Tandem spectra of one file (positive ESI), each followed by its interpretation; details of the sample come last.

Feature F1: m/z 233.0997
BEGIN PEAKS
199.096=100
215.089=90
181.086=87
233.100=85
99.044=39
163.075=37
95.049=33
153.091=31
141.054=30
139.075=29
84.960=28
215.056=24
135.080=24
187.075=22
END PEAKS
The ion is C8H18NaO6+. This scan alone may not settle the call. Observed at 0.8 min.

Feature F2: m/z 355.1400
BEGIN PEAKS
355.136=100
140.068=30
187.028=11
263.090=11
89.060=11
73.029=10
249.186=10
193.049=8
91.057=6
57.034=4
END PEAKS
By mass alone: 89.060 C4H9O2+, 73.029 C3H5O2+, 57.034 C3H5O+. Commonly read as 89.060 (polyethylene glycol unit), though other structures fit. Observed at 0.8 min.

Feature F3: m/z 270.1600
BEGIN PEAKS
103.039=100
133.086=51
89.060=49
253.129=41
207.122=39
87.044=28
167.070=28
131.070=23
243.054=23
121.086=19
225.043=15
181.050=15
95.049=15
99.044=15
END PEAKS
By mass alone: 89.060 C4H9O2+. Commonly read as 89.060 (polyethylene glycol unit), though other structures fit. Observed at 1.3 min.

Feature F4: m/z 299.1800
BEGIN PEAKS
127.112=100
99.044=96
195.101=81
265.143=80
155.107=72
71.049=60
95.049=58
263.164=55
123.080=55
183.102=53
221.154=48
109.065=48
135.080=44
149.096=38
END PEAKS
By mass alone: 71.049 C4H7O+. Observed at 2.2 min.

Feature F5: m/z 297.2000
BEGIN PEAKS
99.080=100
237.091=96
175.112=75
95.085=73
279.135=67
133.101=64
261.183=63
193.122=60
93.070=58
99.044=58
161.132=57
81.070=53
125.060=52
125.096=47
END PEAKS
By mass alone: 161.132 C12H17+, 95.085 C7H11+, 93.070 C7H9+, 81.070 C6H9+. Observed at 2.4 min.

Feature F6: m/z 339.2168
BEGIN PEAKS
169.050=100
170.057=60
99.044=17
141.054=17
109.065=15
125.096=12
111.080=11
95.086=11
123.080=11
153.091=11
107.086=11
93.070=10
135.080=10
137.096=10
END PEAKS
Best ion formula, uncertain: C19H31O5+. Estimated probability 0.84. Observed at 2.6 min.
Ranked candidates: Octalactin A, CC(C)C(O)CC1OC1(C)C(=O)C(C)C1CCC(C)C(O)CC(=O)O1 as [M+H-H2O]+ 0.10; CC(C)=CCC(=O)C(C)CCCC1(C)OCC2(C(=O)O)CCC1O2 as [M+H]+ 0.09; COC(=O)C=C(C)C=C(C)CC(C)CCCCC1OC(=O)C1CO as [M+H]+ 0.04; something else 0.77
Fragment ions: 93.070 C7H9+; 95.086 C7H11+; 99.044 C5H7O2+; 107.086 C8H11+; 109.065 C7H9O+; 111.080 C7H11O+; 137.096 C9H13O+; 141.054 C7H9O3+; 153.091 C9H13O2+; 169.050 C8H9O4+; 170.057 C8H10O4+•

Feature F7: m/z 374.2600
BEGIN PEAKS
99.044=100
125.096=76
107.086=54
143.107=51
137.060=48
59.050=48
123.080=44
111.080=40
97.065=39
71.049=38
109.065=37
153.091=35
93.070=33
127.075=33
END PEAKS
By mass alone: 107.086 C8H11+, 93.070 C7H9+, 71.049 C4H7O+, 59.050 C3H7O+. Observed at 2.6 min.

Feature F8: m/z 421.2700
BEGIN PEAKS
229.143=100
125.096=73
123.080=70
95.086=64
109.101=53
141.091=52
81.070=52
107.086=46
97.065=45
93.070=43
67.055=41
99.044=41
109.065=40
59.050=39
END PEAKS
By mass alone: 109.101 C8H13+, 107.086 C8H11+, 95.086 C7H11+, 93.070 C7H9+, 81.070 C6H9+, 67.055 C5H7+, 59.050 C3H7O+. Ranked ion formulas (unconfirmed): C23H37N2O5+, score 0.50; C21H42O6P+, score 0.14. Observed at 2.9 min.

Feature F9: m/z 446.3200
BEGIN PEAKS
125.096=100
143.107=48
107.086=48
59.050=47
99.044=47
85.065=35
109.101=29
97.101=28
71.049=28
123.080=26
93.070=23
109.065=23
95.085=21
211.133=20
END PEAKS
By mass alone: 109.101 C8H13+, 107.086 C8H11+, 97.101 C7H13+, 95.085 C7H11+, 93.070 C7H9+, 71.049 C4H7O+, 59.050 C3H7O+. Observed at 2.9 min.

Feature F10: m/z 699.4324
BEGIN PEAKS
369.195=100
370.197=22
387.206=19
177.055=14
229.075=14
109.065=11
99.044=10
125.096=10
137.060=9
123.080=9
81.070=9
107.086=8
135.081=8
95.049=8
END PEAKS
Best ion formula, uncertain: C37H63O12+. Some main peaks are unassigned, so the spectrum may be mixed. Observed at 3.0 min.

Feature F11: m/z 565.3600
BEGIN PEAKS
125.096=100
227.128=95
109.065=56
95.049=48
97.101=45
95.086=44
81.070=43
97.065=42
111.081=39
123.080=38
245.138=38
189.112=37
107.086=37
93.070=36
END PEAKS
By mass alone: 107.086 C8H11+, 97.101 C7H13+, 95.086 C7H11+, 93.070 C7H9+, 81.070 C6H9+. Ranked ion formulas (unconfirmed): C28H53O11+, score 0.28; C27H54N2O8P+, score 0.11. Observed at 3.0 min.

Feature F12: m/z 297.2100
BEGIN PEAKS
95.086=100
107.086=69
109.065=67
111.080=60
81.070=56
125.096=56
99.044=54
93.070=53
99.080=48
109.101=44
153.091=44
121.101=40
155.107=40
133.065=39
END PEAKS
By mass alone: 109.101 C8H13+, 107.086 C8H11+, 95.086 C7H11+, 93.070 C7H9+, 81.070 C6H9+. Observed at 3.1 min.

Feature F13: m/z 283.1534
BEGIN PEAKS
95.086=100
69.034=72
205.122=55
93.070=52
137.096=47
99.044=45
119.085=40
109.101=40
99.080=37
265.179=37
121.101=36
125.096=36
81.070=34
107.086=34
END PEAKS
Ion C15H23O5+, likely [M+H]+ of C15H22O5; structure open. Estimated probability 0.85. Observed at 3.2 min.
Ranked candidates for C15H22O5 [M+H]+: artemisinin, CC1CCC2C(C)C(=O)OC3OC4(C)CCC1C32OO4 0.44; CC(C=CC1(O)C2(C)COC1(C)CC(O)C2)=CC(=O)O 0.10; something else 0.46
Fragment ions: 69.034 C4H5O+; 81.070 C6H9+; 93.070 C7H9+; 95.086 C7H11+; 99.044 C5H7O2+; 99.080 C6H11O+; 107.086 C8H11+; 109.101 C8H13+; 119.085 C9H11+; 137.096 C9H13O+; 205.122 C13H17O2+ loss of C2H6O3

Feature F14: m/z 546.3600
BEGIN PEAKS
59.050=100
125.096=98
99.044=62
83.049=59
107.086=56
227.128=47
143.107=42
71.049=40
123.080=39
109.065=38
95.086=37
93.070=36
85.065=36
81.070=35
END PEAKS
Ion C28H52NO9+, likely [M+NH4]+ of C28H48O9; structure open. Estimated probability 0.72. Observed at 3.3 min.
Ranked candidates for C28H48O9 [M+NH4]+: CC(=CC(=O)OCCCCCCCCCCC(=O)O)CC1OCC(CC2OC2C(C)C(C)O)C(O)C1O 0.35; something else 0.65
Fragment ions: 59.050 C3H7O+; 71.049 C4H7O+; 81.070 C6H9+; 83.049 C5H7O+; 85.065 C5H9O+; 93.070 C7H9+; 95.086 C7H11+; 99.044 C5H7O2+; 107.086 C8H11+; 109.065 C7H9O+; 143.107 C8H15O2+; 227.128 C12H19O4+

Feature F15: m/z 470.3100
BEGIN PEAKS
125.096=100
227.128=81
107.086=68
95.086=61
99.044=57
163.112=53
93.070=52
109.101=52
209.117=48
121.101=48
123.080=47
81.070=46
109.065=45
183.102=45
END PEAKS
Ion C25H44NO7+, likely [M+NH4]+ of C25H40O7; structure open. Estimated probability 0.86. Observed at 3.4 min.
Fragment ions: 81.070 C6H9+; 93.070 C7H9+; 95.086 C7H11+; 99.044 C5H7O2+; 107.086 C8H11+; 109.065 C7H9O+; 109.101 C8H13+; 163.112 C11H15O+; 183.102 C10H15O3+; 209.117 C12H17O3+; 227.128 C12H19O4+

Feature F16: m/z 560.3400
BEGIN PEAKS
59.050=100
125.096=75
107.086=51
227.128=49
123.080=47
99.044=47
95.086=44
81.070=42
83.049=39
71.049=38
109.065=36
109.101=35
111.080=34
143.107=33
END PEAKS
By mass alone: 143.107 C8H15O2+, 109.101 C8H13+, 107.086 C8H11+, 95.086 C7H11+, 81.070 C6H9+, 71.049 C4H7O+, 59.050 C3H7O+. Ranked ion formulas (unconfirmed): C28H50NO10+, score 0.17. Observed at 3.4 min.

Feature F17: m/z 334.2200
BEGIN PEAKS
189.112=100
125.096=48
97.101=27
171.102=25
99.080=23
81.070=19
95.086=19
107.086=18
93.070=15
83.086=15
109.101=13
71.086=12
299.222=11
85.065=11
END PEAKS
Ion C16H32NO6+, likely [M+NH4]+ of C16H28O6; structure open. Estimated probability 0.88. Observed at 3.5 min.
Ranked candidates for C16H28O6 [M+NH4]+: 9-(hexanoyloxymethoxy)-9-oxononanoic acid, CCCCCC(=O)OCOC(=O)CCCCCCCC(=O)O 0.29; something else 0.71
Fragment ions: 71.086 C5H11+; 81.070 C6H9+; 83.086 C6H11+; 85.065 C5H9O+; 93.070 C7H9+; 95.086 C7H11+; 97.101 C7H13+; 99.080 C6H11O+; 107.086 C8H11+; 109.101 C8H13+; 171.102 C9H15O3+; 189.112 C9H17O4+

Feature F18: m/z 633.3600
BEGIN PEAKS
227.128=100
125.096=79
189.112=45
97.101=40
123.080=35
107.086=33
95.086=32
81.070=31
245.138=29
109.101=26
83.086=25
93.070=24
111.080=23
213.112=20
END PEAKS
Best ion formula, uncertain: C30H53N2O12+. Another ion of the same compound would help confirm this. Estimated probability 0.86. Observed at 3.5 min.
Fragment ions: 81.070 C6H9+; 83.086 C6H11+; 93.070 C7H9+; 95.086 C7H11+; 97.101 C7H13+; 107.086 C8H11+; 109.101 C8H13+; 111.080 C7H11O+; 189.112 C9H17O4+; 213.112 C11H17O4+; 227.128 C12H19O4+; 245.138 C12H21O5+

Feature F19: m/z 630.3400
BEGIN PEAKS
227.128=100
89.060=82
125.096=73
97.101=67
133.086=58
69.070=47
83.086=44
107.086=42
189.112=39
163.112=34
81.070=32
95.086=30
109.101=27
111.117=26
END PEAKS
By mass alone: 111.117 C8H15+, 109.101 C8H13+, 107.086 C8H11+, 97.101 C7H13+, 95.086 C7H11+, 89.060 C4H9O2+, 83.086 C6H11+, 81.070 C6H9+, 69.070 C5H9+. Commonly read as 89.060 (polyethylene glycol unit), though other structures fit. Ranked ion formulas (unconfirmed): C31H53NO10P+, score 0.16. Observed at 3.7 min.

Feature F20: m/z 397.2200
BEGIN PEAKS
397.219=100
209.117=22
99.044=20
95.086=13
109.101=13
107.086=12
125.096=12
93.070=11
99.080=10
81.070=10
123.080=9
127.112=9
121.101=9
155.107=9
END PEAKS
By mass alone: 109.101 C8H13+, 107.086 C8H11+, 95.086 C7H11+, 93.070 C7H9+, 81.070 C6H9+. Ranked ion formulas (unconfirmed): C21H33O7+, score 0.19. Observed at 3.8 min.

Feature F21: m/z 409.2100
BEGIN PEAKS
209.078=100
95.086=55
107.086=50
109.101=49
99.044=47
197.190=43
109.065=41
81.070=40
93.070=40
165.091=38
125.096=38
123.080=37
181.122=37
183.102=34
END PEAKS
By mass alone: 109.101 C8H13+, 107.086 C8H11+, 95.086 C7H11+, 93.070 C7H9+, 81.070 C6H9+. Observed at 3.8 min.

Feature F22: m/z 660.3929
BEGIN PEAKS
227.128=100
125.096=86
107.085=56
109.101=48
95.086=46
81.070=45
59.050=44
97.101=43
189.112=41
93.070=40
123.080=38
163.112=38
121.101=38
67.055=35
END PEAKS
By mass alone: 109.101 C8H13+, 107.085 C8H11+, 97.101 C7H13+, 95.086 C7H11+, 93.070 C7H9+, 81.070 C6H9+, 67.055 C5H7+, 59.050 C3H7O+. Ranked ion formulas (unconfirmed): C33H58NO12+, score 0.13. Observed at 3.8 min.

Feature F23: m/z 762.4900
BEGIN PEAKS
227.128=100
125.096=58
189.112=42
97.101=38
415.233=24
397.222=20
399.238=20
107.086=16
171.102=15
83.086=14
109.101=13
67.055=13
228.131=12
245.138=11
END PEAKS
By mass alone: 109.101 C8H13+, 107.086 C8H11+, 97.101 C7H13+, 83.086 C6H11+, 67.055 C5H7+. Observed at 3.9 min.

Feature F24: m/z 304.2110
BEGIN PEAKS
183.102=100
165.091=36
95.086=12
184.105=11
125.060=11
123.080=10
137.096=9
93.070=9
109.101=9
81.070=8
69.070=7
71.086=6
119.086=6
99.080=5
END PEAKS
By mass alone: 119.086 C9H11+, 109.101 C8H13+, 95.086 C7H11+, 93.070 C7H9+, 81.070 C6H9+, 71.086 C5H11+, 69.070 C5H9+. Ranked ion formulas (unconfirmed): C15H30NO5+, score 0.37. Observed at 3.9 min.

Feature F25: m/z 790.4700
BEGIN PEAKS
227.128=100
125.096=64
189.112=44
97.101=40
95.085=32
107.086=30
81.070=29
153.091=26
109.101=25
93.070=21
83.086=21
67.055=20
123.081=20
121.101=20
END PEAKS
By mass alone: 109.101 C8H13+, 107.086 C8H11+, 97.101 C7H13+, 95.085 C7H11+, 93.070 C7H9+, 83.086 C6H11+, 81.070 C6H9+, 67.055 C5H7+. Observed at 4.0 min.

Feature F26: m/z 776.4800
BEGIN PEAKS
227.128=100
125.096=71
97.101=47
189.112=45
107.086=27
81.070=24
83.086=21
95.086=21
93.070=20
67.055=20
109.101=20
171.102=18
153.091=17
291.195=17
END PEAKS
Ion C39H70NO14+, likely [M+NH4]+ of C39H66O14; structure open. This scan alone may not settle the call. Estimated probability 0.72. Observed at 4.0 min.
Fragment ions: 67.055 C5H7+; 81.070 C6H9+; 83.086 C6H11+; 93.070 C7H9+; 95.086 C7H11+; 97.101 C7H13+; 107.086 C8H11+; 109.101 C8H13+; 153.091 C9H13O2+; 171.102 C9H15O3+; 189.112 C9H17O4+; 227.128 C12H19O4+; 291.195 C18H27O3+

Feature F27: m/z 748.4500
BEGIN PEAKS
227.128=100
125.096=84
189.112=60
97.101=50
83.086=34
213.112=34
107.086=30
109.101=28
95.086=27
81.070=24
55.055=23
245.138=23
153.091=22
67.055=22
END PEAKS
By mass alone: 109.101 C8H13+, 107.086 C8H11+, 97.101 C7H13+, 95.086 C7H11+, 83.086 C6H11+, 81.070 C6H9+, 67.055 C5H7+, 55.055 C4H7+. Ranked ion formulas (unconfirmed): C37H66NO14+, score 0.12. Observed at 4.1 min.

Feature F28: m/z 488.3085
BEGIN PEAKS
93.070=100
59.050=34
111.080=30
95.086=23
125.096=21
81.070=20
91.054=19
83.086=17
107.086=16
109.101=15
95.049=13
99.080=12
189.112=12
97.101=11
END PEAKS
By mass alone: 109.101 C8H13+, 107.086 C8H11+, 97.101 C7H13+, 95.086 C7H11+, 93.070 C7H9+, 91.054 C7H7+, 83.086 C6H11+, 81.070 C6H9+, 59.050 C3H7O+. Commonly read as 91.054 (benzyl or tropylium), though other structures fit. Ranked ion formulas (unconfirmed): C21H46NO11+, score 0.21. Observed at 4.1 min.

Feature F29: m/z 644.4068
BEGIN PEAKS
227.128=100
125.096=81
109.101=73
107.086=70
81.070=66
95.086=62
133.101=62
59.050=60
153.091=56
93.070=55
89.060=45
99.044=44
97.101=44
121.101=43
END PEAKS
By mass alone: 109.101 C8H13+, 107.086 C8H11+, 97.101 C7H13+, 95.086 C7H11+, 93.070 C7H9+, 89.060 C4H9O2+, 81.070 C6H9+, 59.050 C3H7O+. Commonly read as 89.060 (polyethylene glycol unit), though other structures fit. Observed at 4.1 min.

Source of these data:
Source: Homo sapiens
MS platform: Q Exactive
Sample metadata: time: day 4; material: arm skin swab; extract: ethanol-water (9:1); method: C18 reverse phase, positive ESI, Q Exactive
